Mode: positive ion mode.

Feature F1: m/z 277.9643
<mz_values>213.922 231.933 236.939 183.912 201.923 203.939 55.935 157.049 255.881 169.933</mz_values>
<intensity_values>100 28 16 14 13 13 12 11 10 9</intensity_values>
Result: Likely inorganic or metal-containing ion. Estimated probability 0.80. RT = 5.4 min

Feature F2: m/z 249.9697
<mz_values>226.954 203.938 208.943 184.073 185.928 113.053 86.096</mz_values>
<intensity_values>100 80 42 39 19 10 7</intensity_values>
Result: Likely inorganic or metal-containing ion. Estimated probability 0.80. RT = 5.4 min

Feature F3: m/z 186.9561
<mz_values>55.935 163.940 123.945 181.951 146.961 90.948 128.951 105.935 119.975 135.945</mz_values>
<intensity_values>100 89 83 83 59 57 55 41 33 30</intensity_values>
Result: Likely inorganic or metal-containing ion. Estimated probability 0.80. RT = 5.4 min

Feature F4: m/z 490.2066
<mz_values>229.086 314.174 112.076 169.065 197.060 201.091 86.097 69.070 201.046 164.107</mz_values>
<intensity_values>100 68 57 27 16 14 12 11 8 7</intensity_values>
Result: Precursor loses C6H8O6 to 314.174. Peaks explained: 314.174 C19H24NO3+, 229.086 C14H13O3+, 169.065 C12H9O+, 112.076 C6H10NO+. Ion C25H32NO9+, likely [M+H]+ of C25H31NO9; structure open. Estimated probability 0.89. RT = 5.5 min.
Possible structures for C25H31NO9 [M+H]+ (probability): COc1cc(C=CC=CC=CC(=O)N2CCCCC2)ccc1OC1OC(C(=O)O)C(O)C(O)C1O (in silico) 15%; something else 85%

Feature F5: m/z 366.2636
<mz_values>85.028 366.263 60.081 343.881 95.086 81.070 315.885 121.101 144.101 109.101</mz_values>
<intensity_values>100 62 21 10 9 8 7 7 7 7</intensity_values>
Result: Main product ions: 144.101 C7H14NO2+, 121.101 C9H13+, 95.086 C7H11+, 85.028 C4H5O2+, 81.070 C6H9+, 60.081 C3H10N+. Tentatively the lipid CAR 14:3 (C21H35NO4, [M+H]+). Estimated probability 0.68. RT = 5.5 min

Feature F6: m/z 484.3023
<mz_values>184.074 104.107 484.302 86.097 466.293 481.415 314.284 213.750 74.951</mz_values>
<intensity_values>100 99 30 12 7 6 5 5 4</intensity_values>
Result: Fragment formulas: 184.074 C5H15NO4P+, 104.107 C5H14NO+. Tentatively the lipid LPC 14:0;O (C22H46NO8P, [M+H]+). Estimated probability 0.94. RT = 5.5 min

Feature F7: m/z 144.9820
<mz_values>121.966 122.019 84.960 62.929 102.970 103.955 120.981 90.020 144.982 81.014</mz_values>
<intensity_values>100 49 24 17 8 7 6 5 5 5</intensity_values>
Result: Likely inorganic or metal-containing ion. Estimated probability 0.80. RT = 5.5 min

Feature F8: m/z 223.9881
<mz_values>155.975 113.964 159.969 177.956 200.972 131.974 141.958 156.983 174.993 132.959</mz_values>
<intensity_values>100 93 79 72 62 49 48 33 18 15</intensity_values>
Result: Likely inorganic or metal-containing ion. Estimated probability 0.80. RT = 5.5 min

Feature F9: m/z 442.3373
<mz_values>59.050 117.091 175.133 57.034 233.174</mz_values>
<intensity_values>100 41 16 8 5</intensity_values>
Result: Fragments: 233.174 C12H25O4+, 175.133 C9H19O3+, 117.091 C6H13O2+, 59.050 C3H7O+, 57.034 C3H5O+. [M+NH4]+ of C21H44O8, probably PPG (7), CC(O)COC(C)COC(C)COC(C)COC(C)COC(C)COC(C)CO. Estimated probability 0.86. RT = 5.5 min.
Possible structures for C21H44O8 [M+NH4]+ (probability): PPG (7), CC(O)COC(C)COC(C)COC(C)COC(C)COC(C)COC(C)CO 86%; CC(O)COCC(C)OCC(C)OCC(C)OCC(C)OCC(C)OCC(C)O 3%; something else 11%

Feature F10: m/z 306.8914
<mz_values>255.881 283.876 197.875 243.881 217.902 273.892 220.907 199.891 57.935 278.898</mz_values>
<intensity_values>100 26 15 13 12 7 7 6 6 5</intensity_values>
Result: Likely inorganic or metal-containing ion. Estimated probability 0.80. RT = 5.6 min

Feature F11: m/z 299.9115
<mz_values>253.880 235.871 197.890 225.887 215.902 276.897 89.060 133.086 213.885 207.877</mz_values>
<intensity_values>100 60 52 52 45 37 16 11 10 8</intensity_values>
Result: Likely inorganic or metal-containing ion. Estimated probability 0.80. RT = 5.6 min

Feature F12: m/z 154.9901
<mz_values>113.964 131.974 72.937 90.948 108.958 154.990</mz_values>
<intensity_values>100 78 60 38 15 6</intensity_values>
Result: Likely inorganic or metal-containing ion. Estimated probability 0.80. RT = 5.6 min

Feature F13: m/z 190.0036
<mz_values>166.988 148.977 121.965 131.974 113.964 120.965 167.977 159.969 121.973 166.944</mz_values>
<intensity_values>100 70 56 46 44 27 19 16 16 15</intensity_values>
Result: Likely inorganic or metal-containing ion. Estimated probability 0.80. RT = 5.6 min

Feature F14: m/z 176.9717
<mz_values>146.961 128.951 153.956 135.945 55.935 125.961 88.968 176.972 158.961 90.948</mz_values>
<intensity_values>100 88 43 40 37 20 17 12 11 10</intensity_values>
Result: Likely inorganic or metal-containing ion. Estimated probability 0.80. RT = 5.6 min

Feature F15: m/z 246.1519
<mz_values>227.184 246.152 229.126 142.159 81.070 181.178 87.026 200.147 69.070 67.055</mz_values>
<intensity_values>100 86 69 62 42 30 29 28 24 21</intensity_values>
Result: Precursor loses NH3 to 229.126, CH2O2 to 200.147. Main product ions: 229.126 C12H21O2S+, 142.159 C9H20N+, 87.026 C4H7S+, 81.070 C6H9+. Ion formula C12H24NO2S+; adduct and structure open. Likely class: Carboxylic acids and derivatives. Estimated probability 0.98. RT = 5.6 min

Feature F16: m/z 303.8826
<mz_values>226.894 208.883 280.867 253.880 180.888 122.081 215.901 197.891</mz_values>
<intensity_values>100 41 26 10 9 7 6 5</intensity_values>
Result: Likely inorganic or metal-containing ion. Estimated probability 0.80. RT = 5.6 min

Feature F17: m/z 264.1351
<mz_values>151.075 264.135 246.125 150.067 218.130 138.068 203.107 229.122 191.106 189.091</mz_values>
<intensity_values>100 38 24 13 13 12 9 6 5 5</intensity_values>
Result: Precursor loses H2O to 246.125, CH2O2 to 218.130. Tentative composition C13H23KNO2+. Another ion of the same compound would help confirm this. Estimated probability 0.57. RT = 5.7 min

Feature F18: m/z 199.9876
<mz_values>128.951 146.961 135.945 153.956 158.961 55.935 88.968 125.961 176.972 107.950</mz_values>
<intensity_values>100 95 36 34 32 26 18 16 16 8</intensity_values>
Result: Likely inorganic or metal-containing ion. Estimated probability 0.80. RT = 5.7 min

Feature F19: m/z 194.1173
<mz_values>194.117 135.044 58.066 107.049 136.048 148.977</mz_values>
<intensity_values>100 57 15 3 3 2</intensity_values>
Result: Precursor loses C3H9N to 135.044. Peaks explained: 135.044 C8H7O2+, 107.049 C7H7O+, 58.066 C3H8N+. Ion C11H16NO2+, likely [M]+ of C11H16NO2; structure open. Estimated probability 0.88. RT = 5.7 min.
Possible structures for C11H16NO2 [M]+ (probability): (4-carboxyphenyl)methyl-trimethylazanium, C[N+](C)(C)Cc1ccc(C(=O)O)cc1 56%; (3-carboxyphenyl)methyl-trimethylazanium, C[N+](C)(C)Cc1cccc(C(=O)O)c1 6%; something else 38%

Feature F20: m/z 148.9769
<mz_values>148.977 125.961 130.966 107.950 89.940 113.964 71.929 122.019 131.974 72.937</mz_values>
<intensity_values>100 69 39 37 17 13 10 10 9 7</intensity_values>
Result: Likely inorganic or metal-containing ion. Estimated probability 0.80. RT = 5.7 min

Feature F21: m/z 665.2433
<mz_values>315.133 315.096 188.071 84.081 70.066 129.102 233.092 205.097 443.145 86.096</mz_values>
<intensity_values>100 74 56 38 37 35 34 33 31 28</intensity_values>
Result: Fragments with one fitting formula: 129.102 C6H13N2O+, 86.096 C5H12N+, 84.081 C5H10N+, 70.066 C4H8N+. Possible markers: 86.096 (leucine or isoleucine immonium), 84.081 (lysine or pipecolate immonium), 70.066 (proline immonium). RT = 5.7 min

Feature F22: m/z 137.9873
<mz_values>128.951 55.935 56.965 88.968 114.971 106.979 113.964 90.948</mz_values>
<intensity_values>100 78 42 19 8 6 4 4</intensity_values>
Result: Likely inorganic or metal-containing ion. Estimated probability 0.80. RT = 5.8 min

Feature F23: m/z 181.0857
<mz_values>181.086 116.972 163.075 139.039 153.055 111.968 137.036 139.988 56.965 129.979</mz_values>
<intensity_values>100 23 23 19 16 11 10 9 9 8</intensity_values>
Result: Precursor loses H2O to 163.075, C2H4 to 153.055, C3H6 to 139.039. Peaks explained: 163.075 C10H11O2+, 139.039 C7H7O3+. Ion formula C10H13O3+; adduct and structure open. RT = 5.8 min

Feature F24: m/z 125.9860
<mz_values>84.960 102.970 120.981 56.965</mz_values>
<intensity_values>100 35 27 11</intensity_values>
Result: Likely calcium adduct ion: CaC3H4NO2+. Estimated probability 0.65. RT = 5.8 min

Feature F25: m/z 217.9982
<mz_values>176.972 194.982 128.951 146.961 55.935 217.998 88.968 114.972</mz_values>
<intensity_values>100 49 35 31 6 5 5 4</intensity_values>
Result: Likely inorganic or metal-containing ion. Estimated probability 0.80. RT = 5.8 min

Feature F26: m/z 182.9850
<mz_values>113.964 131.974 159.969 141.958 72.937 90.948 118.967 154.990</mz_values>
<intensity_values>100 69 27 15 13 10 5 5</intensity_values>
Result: Likely inorganic or metal-containing ion. Estimated probability 0.80. RT = 5.8 min

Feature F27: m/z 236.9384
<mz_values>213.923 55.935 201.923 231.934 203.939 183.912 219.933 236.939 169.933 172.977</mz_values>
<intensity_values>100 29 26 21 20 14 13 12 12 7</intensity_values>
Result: Likely inorganic or metal-containing ion. Estimated probability 0.80. RT = 5.9 min

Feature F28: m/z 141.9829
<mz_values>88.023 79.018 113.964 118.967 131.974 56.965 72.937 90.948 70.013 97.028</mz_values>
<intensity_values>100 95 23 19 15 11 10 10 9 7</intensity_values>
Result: Fragments with one fitting formula: 79.018 C5H3O+. RT = 5.9 min

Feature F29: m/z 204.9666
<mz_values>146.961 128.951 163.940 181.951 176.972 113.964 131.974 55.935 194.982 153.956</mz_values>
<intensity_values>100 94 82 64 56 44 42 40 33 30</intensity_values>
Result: Likely inorganic or metal-containing ion. Estimated probability 0.80. RT = 5.9 min

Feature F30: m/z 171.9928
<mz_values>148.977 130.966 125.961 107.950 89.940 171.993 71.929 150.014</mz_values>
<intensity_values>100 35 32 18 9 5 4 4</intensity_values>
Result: Likely inorganic or metal-containing ion. Estimated probability 0.80. RT = 5.9 min

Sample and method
Source: Homo sapiens
MS platform: Q Exactive
Material: serum (NIST SRM 1950)
Dose: dilution factor 1
Method: Luna 1.6 um C18 PS
Extract: 80% ethanol
Study: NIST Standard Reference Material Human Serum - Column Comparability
Tags: GNPS, NIST, Serum, Chromatography
